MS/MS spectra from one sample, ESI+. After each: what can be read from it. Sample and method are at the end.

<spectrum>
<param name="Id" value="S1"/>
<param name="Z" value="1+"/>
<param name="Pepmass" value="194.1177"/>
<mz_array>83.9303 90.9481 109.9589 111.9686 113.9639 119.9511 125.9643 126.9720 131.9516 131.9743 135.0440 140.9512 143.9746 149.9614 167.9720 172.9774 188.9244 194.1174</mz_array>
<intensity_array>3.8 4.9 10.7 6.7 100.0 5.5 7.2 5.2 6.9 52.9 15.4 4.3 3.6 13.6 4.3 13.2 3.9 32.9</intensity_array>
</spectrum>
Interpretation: Best ion formula, uncertain: C11H16NO2+. Some main peaks are unassigned, so the spectrum may be mixed. tR 7.8 min.

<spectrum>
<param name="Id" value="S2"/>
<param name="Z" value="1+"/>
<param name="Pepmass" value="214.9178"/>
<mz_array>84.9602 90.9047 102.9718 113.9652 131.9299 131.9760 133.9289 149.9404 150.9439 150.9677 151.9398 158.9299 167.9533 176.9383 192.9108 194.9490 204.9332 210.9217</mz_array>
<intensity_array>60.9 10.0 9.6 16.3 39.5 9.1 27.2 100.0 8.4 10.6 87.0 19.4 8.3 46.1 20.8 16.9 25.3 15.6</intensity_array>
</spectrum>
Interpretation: Likely inorganic or metal-containing ion. (p = 0.80). tR 7.8 min.

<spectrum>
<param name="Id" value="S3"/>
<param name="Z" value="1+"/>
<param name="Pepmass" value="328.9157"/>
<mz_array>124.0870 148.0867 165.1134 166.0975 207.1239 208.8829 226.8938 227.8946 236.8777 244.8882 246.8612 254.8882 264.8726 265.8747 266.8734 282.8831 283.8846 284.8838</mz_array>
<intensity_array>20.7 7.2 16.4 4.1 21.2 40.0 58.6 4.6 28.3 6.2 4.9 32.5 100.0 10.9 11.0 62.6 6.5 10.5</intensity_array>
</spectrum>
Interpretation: Likely inorganic or metal-containing ion. (p = 0.80). tR 7.8 min.

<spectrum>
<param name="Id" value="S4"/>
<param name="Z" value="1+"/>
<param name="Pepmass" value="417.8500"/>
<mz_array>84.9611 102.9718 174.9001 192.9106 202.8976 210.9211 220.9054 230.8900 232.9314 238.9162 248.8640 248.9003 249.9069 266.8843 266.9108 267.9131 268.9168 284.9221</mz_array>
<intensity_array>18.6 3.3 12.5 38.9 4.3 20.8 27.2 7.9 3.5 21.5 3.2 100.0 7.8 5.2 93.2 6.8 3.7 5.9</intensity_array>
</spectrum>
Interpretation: Likely inorganic or metal-containing ion. (p = 0.80). tR 7.8 min.

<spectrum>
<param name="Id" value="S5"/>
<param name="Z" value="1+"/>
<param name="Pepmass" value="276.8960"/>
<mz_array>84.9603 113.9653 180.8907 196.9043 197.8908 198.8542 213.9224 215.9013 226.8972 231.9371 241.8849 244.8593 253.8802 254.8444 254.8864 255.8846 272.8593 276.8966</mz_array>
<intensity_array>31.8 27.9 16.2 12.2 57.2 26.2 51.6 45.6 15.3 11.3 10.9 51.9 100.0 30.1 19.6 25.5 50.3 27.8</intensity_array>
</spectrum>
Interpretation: Likely inorganic or metal-containing ion. (p = 0.80). tR 7.8 min.

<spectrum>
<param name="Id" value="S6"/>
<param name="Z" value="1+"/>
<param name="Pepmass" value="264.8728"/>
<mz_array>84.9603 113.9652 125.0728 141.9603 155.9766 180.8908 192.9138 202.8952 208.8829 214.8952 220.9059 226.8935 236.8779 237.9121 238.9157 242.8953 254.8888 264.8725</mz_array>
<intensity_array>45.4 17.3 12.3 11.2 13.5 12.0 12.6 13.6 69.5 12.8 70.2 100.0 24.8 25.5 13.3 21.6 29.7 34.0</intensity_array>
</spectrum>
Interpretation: Likely inorganic or metal-containing ion. (p = 0.80). tR 7.8 min.

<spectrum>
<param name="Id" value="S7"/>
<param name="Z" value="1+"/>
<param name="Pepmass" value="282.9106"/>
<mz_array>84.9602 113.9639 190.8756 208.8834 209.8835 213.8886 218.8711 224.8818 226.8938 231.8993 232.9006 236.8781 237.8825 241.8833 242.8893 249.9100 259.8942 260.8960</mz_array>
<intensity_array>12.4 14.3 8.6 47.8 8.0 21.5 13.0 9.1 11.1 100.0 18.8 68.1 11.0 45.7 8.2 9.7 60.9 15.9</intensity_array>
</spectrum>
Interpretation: Likely inorganic or metal-containing ion. (p = 0.80). tR 7.8 min.

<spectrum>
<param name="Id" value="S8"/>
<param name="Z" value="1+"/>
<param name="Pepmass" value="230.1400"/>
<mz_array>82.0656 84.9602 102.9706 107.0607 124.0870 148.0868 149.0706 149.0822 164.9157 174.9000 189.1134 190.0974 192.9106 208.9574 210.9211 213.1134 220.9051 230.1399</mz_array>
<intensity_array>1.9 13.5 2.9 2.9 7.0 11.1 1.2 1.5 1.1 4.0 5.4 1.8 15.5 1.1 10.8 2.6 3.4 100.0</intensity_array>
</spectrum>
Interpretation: Best ion formula, uncertain: C12H16N5+. tR 7.8 min.

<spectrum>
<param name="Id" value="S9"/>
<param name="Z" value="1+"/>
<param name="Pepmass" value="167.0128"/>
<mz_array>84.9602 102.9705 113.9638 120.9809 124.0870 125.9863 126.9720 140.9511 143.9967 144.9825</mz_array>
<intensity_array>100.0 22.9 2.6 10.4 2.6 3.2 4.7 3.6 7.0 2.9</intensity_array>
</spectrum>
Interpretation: Likely inorganic or metal-containing ion. (p = 0.80). tR 7.8 min.

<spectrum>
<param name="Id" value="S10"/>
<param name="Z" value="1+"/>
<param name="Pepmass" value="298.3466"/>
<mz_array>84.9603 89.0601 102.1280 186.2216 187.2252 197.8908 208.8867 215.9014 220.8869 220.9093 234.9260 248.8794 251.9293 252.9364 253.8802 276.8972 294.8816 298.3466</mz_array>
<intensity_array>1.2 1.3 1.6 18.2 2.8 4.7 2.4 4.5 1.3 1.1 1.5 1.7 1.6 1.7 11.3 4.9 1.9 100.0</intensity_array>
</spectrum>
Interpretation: Assigned ions: 186.2216 C12H28N+, 102.1280 C6H16N+. Best ion formula, uncertain: C20H44N+. tR 7.8 min.

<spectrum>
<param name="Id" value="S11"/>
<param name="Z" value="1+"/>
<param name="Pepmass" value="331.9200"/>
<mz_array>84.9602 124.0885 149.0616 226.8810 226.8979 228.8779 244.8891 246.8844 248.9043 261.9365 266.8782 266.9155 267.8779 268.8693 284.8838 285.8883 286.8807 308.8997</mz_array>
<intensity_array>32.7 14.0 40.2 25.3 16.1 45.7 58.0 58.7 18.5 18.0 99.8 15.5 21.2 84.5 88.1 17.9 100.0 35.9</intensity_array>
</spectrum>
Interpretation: Likely inorganic or metal-containing ion. (p = 0.80). tR 7.8 min.

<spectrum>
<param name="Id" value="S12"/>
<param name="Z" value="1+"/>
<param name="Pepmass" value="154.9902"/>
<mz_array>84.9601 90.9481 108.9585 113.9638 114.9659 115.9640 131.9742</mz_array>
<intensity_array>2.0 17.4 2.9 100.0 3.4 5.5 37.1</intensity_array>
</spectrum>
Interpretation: Likely inorganic or metal-containing ion. (p = 0.80). tR 7.8 min.

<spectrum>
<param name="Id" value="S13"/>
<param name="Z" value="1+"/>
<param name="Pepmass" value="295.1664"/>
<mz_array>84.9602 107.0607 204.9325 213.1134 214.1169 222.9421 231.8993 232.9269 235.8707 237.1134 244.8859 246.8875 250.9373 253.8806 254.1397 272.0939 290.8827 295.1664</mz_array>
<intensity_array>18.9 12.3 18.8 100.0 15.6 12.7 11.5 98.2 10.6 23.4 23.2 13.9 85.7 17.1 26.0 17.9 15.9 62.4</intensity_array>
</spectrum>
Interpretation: Low-mass fragments fit 107.0607 C6H7N2+. tR 7.8 min.

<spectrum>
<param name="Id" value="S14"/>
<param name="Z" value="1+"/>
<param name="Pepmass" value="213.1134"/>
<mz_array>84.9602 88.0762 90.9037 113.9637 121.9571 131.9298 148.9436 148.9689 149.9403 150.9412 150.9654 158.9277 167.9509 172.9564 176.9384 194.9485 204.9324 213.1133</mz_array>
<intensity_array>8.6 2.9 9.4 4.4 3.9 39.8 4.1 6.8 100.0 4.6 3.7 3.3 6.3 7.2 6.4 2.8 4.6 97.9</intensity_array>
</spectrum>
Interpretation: Likely inorganic or metal-containing ion. (p = 0.80). tR 7.8 min.

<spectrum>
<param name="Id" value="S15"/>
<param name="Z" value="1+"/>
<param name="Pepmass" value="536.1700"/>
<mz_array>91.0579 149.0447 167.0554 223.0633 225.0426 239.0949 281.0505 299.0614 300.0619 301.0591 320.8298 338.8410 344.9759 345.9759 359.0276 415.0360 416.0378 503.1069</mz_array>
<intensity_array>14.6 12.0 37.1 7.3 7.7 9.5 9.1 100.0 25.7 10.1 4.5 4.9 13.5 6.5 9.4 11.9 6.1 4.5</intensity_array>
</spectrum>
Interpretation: Likely siloxane background ion. (p = 0.95). tR 7.8 min.

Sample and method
Species named by the depositors: Homo sapiens
Instrument: Q Exactive
Preparation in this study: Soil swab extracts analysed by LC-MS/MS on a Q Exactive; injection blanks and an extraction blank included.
Sample metadata: treatment: corpse decomposition; material: soil beneath corpse left hip; health: pre rupture; time: 4 days since placement; setting: pine forest
Project: Soil from Forensics Body Decomposition Project
